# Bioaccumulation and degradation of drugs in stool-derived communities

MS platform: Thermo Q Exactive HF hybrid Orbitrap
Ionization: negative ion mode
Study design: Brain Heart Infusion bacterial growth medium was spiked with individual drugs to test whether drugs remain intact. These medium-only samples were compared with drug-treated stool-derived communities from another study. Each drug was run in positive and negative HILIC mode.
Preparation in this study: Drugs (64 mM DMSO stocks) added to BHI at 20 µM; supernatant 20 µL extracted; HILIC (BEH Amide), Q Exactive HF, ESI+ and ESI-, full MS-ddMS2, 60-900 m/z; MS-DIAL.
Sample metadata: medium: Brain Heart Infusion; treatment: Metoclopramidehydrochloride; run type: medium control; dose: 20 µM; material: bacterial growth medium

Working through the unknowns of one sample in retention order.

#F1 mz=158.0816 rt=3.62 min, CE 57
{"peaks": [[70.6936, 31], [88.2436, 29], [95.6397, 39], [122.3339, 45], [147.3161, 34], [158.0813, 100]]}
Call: Ion formula probably C7H12NO3-. A better scan would help confirm this. Much of the strong signal is not assigned to this ion.

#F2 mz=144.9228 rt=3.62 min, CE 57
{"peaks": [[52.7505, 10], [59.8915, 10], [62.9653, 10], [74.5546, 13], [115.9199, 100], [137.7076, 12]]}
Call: Likely iron adduct ion: FeC2HO4-. A better scan would help confirm this.

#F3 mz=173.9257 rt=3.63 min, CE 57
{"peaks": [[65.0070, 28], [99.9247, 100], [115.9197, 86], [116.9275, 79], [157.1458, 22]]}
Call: Likely metal adduct ion.

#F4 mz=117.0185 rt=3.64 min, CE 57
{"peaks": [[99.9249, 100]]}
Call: Composition C4H5O4-; not identified further. The spectrum may be mixed.

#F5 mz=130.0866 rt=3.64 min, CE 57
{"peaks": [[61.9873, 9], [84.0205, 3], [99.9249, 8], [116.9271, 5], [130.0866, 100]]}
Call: Ion formula probably C6H12NO2-.

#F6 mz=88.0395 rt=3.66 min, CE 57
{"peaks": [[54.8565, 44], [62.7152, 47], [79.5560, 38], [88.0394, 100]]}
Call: Ion formula probably C3H6NO2-. May be an in-source fragment. Much of the strong signal is not assigned to this ion.

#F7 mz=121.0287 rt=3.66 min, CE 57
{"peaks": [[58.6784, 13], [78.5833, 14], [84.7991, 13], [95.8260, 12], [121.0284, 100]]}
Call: Ion formula probably C7H5O2-. May be an in-source fragment.

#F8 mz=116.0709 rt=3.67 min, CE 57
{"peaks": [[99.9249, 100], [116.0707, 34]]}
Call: Composition C5H10NO2-; not identified further. A better scan would help confirm this. The spectrum may be mixed.

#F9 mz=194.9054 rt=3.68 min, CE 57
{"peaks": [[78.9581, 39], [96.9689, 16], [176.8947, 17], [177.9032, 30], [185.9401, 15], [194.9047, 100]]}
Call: Likely inorganic or metal-containing ion.

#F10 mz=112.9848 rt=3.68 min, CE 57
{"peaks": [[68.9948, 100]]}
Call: Likely Trifluoroacetic acid, O=C(O)C(F)(F)F (C2HF3O2, [M-H]-). Class: Carboxylic acids and derivatives. A better scan would help confirm this.
Ranked candidates for C2HF3O2 [M-H]-: Trifluoroacetic acid, O=C(O)C(F)(F)F 77%; other 23%
Peak assignments: m/z 68.9948 CF3-

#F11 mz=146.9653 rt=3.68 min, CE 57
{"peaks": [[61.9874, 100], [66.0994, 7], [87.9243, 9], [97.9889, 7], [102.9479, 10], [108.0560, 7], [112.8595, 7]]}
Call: Likely inorganic or metal-containing ion. A better scan would help confirm this.

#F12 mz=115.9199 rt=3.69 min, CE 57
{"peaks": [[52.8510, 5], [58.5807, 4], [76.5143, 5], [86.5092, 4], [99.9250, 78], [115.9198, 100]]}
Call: Likely inorganic or metal-containing ion. A better scan would help confirm this. The spectrum may be mixed.

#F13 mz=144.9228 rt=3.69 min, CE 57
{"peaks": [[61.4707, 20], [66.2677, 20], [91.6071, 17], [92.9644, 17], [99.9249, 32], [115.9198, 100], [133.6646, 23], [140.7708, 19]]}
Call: Likely iron adduct ion: FeC2HO4-. A better scan would help confirm this.

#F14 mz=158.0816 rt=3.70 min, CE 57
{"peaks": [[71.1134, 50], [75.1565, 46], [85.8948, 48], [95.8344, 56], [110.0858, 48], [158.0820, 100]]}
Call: Ion formula probably C7H12NO3-. A better scan would help confirm this. Much of the strong signal is not assigned to this ion.

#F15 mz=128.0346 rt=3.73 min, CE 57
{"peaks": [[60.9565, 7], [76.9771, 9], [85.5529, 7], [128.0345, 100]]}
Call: Ion formula probably C5H6NO3-. A better scan would help confirm this.
